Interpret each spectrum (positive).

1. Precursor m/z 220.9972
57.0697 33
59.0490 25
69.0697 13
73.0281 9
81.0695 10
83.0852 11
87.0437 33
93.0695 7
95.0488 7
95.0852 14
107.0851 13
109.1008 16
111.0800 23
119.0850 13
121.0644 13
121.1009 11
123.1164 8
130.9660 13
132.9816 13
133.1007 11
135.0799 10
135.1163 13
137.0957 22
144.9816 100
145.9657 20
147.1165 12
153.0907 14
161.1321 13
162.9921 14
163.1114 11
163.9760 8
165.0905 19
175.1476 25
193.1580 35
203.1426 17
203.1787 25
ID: Mass differences fit C2H5NO2 to 145.9657. By mass alone: 73.0281 C3H5O2+. RT 1711 s.

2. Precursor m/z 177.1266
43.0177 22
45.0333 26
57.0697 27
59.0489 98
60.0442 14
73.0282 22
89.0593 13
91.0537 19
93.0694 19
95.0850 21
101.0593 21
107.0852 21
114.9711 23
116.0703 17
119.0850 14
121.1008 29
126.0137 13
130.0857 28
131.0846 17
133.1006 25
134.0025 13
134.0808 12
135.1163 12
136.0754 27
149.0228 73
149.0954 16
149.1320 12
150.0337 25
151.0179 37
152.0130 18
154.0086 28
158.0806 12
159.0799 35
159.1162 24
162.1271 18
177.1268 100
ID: C12H17O+; most likely C12H16O as [M+H]+. No structure assigned. RT 1711 s.

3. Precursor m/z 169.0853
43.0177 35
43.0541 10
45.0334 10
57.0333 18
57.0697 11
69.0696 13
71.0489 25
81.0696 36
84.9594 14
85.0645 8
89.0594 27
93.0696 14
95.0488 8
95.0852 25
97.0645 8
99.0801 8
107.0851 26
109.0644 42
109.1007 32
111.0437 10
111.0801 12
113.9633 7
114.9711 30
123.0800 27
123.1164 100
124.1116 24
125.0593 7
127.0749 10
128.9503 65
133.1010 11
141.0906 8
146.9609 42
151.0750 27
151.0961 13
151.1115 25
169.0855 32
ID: C9H13O3+; most likely C9H12O3 as [M+H]+. No structure assigned. (p = 0.96). RT 1695 s.
Peak assignments: 43.0177: C2H3O+; 43.0541: C3H7+; 45.0334: C2H5O+; 57.0333: C3H5O+; 57.0697: C4H9+; 69.0696: C5H9+; 71.0489: C4H7O+ loss of C5H6O2; 81.0696: C6H9+ loss of C3H4O3; 85.0645: C5H9O+ loss of C4H4O2; 89.0594: C4H9O2+ loss of C5H4O; 93.0696: C7H9+ loss of C2H4O3; 95.0488: C6H7O+ loss of C3H6O2; 95.0852: C7H11+ loss of C2H2O3; 97.0645: C6H9O+ loss of C3H4O2; 99.0801: C6H11O+ loss of C3H2O2; 107.0851: C8H11+ loss of CH2O3; 109.0644: C7H9O+ loss of C2H4O2; 111.0437: C6H7O2+ loss of C3H6O; 111.0801: C7H11O+ loss of C2H2O2; 123.0800: C8H11O+ loss of CH2O2; 125.0593: C7H9O2+ loss of C2H4O; 127.0749: C7H11O2+ loss of C2H2O; 141.0906: C8H13O2+ loss of CO; 151.0750: C9H11O2+ loss of H2O; 169.0855: C9H13O3+ precursor

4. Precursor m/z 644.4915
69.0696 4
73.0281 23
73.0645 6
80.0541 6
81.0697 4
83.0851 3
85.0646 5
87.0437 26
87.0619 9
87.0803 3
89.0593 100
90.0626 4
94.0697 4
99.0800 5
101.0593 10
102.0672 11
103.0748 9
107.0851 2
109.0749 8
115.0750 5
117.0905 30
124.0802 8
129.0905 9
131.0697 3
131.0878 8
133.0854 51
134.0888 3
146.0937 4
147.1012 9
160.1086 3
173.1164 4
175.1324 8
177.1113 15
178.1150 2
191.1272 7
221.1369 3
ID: Tentatively CCCCCCCCCCCCOCCOCCOCCOCCOCCOCCOCCOCCOCCOCCO or a related isomer (C32H66O11, [M+NH4]+). (p = 0.65). RT 1708 s.
Candidates for C32H66O11 [M+NH4]+, with the chance of each: CCCCCCCCCCCCOCCOCCOCCOCCOCCOCCOCCOCCOCCOCCO: 65%; not listed: 35%
Peak assignments: 73.0281: C3H5O2+; 73.0645: C4H9O+; 81.0697: C6H9+; 85.0646: C5H9O+; 87.0437: C4H7O2+; 89.0593: C4H9O2+; 99.0800: C6H11O+; 101.0593: C5H9O2+; 103.0748: C5H11O2+; 115.0750: C6H11O2+; 117.0905: C6H13O2+; 129.0905: C7H13O2+; 133.0854: C6H13O3+; 147.1012: C7H15O3+; 173.1164: C9H17O3+; 175.1324: C9H19O3+; 177.1113: C8H17O4+; 191.1272: C9H19O4+

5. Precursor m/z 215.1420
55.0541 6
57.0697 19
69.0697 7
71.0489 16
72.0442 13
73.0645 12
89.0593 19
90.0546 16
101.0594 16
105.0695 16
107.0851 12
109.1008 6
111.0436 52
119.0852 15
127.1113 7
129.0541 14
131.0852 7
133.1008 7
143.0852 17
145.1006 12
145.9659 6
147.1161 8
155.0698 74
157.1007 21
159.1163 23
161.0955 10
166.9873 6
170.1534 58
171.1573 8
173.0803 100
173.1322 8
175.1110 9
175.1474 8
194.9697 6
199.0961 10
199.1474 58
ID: Composition C15H19O+; not identified further. This ion alone may not settle the call. Some main peaks are unassigned, so the spectrum may be mixed. RT 1707 s.

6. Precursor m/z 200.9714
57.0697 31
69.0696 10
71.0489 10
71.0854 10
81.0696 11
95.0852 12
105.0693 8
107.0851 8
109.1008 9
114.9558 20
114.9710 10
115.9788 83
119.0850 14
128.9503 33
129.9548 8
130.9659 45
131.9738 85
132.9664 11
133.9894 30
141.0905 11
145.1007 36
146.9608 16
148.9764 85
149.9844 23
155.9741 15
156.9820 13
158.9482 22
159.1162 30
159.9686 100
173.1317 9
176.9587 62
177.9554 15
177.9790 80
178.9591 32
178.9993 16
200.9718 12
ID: Likely inorganic or metal-containing ion. (p = 0.80). RT 1705 s.

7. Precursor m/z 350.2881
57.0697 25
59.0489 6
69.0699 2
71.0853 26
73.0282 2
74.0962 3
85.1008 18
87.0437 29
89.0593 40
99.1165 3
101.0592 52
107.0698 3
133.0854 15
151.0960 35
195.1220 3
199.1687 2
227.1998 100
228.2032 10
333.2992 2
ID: C18H40NO5+; most likely C18H36O5 as [M+NH4]+. No structure assigned. (p = 0.91). RT 1706 s.
Candidates for C18H36O5 [M+NH4]+, with the chance of each: 2-[2-(2-hydroxyethoxy)ethoxy]ethyl dodecanoate, CCCCCCCCCCCC(=O)OCCOCCOCCO: 23%; not listed: 77%
Peak assignments: 57.0697: C4H9+; 59.0489: C3H7O+; 71.0853: C5H11+; 85.1008: C6H13+; 87.0437: C4H7O2+; 101.0592: C5H9O2+; 151.0960: C6H15O4+

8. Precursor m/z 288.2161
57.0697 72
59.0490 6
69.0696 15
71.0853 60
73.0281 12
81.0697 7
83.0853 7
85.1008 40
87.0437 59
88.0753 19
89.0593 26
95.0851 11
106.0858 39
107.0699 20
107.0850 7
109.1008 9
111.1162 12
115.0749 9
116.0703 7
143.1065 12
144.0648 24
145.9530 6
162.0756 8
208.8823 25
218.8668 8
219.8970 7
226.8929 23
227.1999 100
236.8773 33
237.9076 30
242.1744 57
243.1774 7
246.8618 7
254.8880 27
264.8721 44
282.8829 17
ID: Best ion formula, uncertain: C15H30NO4+. (p = 0.75). RT 1697 s.
Peak assignments: 57.0697: C4H9+; 59.0490: C3H7O+; 69.0696: C5H9+; 71.0853: C5H11+; 73.0281: C3H5O2+; 81.0697: C6H9+; 83.0853: C6H11+; 85.1008: C6H13+; 87.0437: C4H7O2+; 88.0753: C4H10NO+; 95.0851: C7H11+; 106.0858: C4H12NO2+; 107.0699: C4H11O3+; 107.0850: C8H11+; 109.1008: C8H13+; 111.1162: C8H15+; 115.0749: C6H11O2+; 116.0703: C5H10NO2+; 143.1065: C8H15O2+; 144.0648: C6H10NO3+; 162.0756: C6H12NO4+; 227.1999: C14H27O2+ loss of CH3NO2; 242.1744: C13H24NO3+ loss of C2H6O

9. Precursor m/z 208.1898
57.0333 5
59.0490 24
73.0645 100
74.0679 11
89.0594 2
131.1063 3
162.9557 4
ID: C10H26NO3+; most likely C10H22O3 as [M+NH4]+. No structure assigned. Likely class: Organooxygen compounds. (p = 0.89). RT 1697 s.
Peak assignments: 57.0333: C3H5O+; 59.0490: C3H7O+; 73.0645: C4H9O+

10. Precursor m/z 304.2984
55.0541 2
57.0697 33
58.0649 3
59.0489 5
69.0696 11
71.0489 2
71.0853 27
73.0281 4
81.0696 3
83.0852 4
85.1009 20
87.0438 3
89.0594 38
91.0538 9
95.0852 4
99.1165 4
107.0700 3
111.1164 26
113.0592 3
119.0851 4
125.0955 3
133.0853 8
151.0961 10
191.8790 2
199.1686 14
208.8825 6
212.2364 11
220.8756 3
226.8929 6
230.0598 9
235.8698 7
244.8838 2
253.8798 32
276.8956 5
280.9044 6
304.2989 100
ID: Composition C21H38N+; not identified further. RT 1709 s.

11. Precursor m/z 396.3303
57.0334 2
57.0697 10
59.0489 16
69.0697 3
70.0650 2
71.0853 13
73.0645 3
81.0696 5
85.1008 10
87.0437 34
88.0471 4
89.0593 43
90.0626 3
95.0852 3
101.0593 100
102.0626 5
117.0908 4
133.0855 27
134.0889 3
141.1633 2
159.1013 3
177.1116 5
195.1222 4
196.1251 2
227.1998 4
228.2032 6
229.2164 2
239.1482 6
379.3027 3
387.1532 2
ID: C20H46NO6+; most likely C20H42O6 as [M+NH4]+. No structure assigned. Likely class: Organooxygen compounds. (p = 0.87). RT 1704 s.
Candidates for C20H42O6 [M+NH4]+, with the chance of each: 2-[2-[2-[2-(2-decoxyethoxy)ethoxy]ethoxy]ethoxy]ethanol, CCCCCCCCCCOCCOCCOCCOCCOCCO: 20%; CCCCCCCCC(C)OCCOCCOCCOCCOCCO: 6%; CCCCCCC(C)CCOCCOCCOCCOCCOCCO: 3%; not listed: 71%
Peak assignments: 57.0697: C4H9+; 59.0489: C3H7O+; 71.0853: C5H11+; 81.0696: C6H9+; 85.1008: C6H13+; 87.0437: C4H7O2+; 89.0593: C4H9O2+; 101.0593: C5H9O2+; 117.0908: C6H13O2+; 133.0855: C6H13O3+; 177.1116: C8H17O4+; 239.1482: C10H23O6+

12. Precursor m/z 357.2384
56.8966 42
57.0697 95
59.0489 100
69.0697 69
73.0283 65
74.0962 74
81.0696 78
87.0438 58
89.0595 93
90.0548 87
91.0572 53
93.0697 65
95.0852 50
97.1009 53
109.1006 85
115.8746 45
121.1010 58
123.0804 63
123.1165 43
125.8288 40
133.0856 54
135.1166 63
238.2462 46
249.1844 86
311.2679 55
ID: Likely Triethylene Glycol Monododecyl Ether, CCCCCCCCCCCCOCCOCCOCCO or a close isomer (C18H38O4, [M+K]+). This ion alone may not settle the call. (p = 0.77). RT 1695 s.
Peak assignments: 57.0697: C4H9+; 59.0489: C3H7O+; 69.0697: C5H9+; 73.0283: C3H5O2+; 81.0696: C6H9+; 87.0438: C4H7O2+; 93.0697: C7H9+; 95.0852: C7H11+; 97.1009: C7H13+; 109.1006: C8H13+; 121.1010: C9H13+; 123.0804: C8H11O+; 123.1165: C9H15+; 135.1166: C10H15+

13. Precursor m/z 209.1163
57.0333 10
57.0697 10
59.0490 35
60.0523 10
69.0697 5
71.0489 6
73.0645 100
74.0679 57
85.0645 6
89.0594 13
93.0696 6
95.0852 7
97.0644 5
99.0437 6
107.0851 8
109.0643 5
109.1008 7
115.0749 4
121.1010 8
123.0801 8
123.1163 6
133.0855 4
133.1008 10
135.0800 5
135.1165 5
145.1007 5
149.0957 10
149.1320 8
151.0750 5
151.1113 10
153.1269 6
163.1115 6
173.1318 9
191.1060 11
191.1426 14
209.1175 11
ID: C12H17O3+; most likely C12H16O3 as [M+H]+. No structure assigned. (p = 0.86). RT 1694 s.
Peak assignments: 57.0333: C3H5O+; 57.0697: C4H9+; 59.0490: C3H7O+; 69.0697: C5H9+; 71.0489: C4H7O+; 73.0645: C4H9O+; 85.0645: C5H9O+; 93.0696: C7H9+; 95.0852: C7H11+; 97.0644: C6H9O+; 99.0437: C5H7O2+; 107.0851: C8H11+; 109.0643: C7H9O+; 109.1008: C8H13+; 115.0749: C6H11O2+ loss of C6H6O; 121.1010: C9H13+ loss of C3H4O3; 123.0801: C8H11O+ loss of C4H6O2; 123.1163: C9H15+ loss of C3H2O3; 133.1008: C10H13+ loss of C2H4O3; 135.0800: C9H11O+ loss of C3H6O2; 135.1165: C10H15+ loss of C2H2O3; 145.1007: C11H13+ loss of CH2O2 + H2O; 149.0957: C10H13O+ loss of C2H4O2; 151.0750: C9H11O2+ loss of C3H6O; 151.1113: C10H15O+ loss of C2H2O2; 153.1269: C10H17O+ loss of C2O2; 163.1115: C11H15O+ loss of CH2O2; 191.1060: C12H15O2+ loss of H2O; 209.1175: C12H17O3+ precursor

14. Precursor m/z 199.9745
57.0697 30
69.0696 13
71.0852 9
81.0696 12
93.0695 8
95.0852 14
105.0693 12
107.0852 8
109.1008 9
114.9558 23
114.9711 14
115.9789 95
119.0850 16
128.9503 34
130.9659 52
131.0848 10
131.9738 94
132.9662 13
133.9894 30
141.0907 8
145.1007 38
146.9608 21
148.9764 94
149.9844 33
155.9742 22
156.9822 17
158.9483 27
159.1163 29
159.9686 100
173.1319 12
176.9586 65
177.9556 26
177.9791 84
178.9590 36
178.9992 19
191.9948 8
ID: Likely inorganic or metal-containing ion. (p = 0.80). RT 1702 s.

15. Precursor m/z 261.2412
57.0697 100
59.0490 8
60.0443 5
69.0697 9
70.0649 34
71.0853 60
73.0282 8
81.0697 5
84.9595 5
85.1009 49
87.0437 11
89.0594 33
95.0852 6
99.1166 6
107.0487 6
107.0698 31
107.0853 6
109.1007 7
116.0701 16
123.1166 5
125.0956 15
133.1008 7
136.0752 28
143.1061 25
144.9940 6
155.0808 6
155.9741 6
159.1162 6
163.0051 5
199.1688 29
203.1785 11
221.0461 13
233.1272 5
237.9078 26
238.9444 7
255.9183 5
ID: By mass alone: 107.0698 C4H11O3+, 99.1166 C7H15+, 89.0594 C4H9O2+, 85.1009 C6H13+, 71.0853 C5H11+, 59.0490 C3H7O+, 57.0697 C4H9+. Possible markers: 89.0594 (polyethylene glycol unit). RT 1700 s.

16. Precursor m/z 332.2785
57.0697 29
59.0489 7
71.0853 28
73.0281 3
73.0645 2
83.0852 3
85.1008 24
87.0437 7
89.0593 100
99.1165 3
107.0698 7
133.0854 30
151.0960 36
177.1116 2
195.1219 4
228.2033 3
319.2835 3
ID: Ranked ion formulas (unconfirmed): C18H38NO4+ (91% of fragment height). Top candidate: [M+NH4]+ of C18H34O4. If C18H38NO4+: assigned ions: 151.0960 C6H15O4+, 107.0698 C4H11O3+, 87.0437 C4H7O2+, 85.1008 C6H13+, 71.0853 C5H11+, 59.0489 C3H7O+, 57.0697 C4H9+. RT 1696 s.

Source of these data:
Organism: Archangium primigenium
Instrument: Orbitrap Fusion
Run details: method: Orbitrap Fusion
Study: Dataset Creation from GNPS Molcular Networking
Tags: Archangium
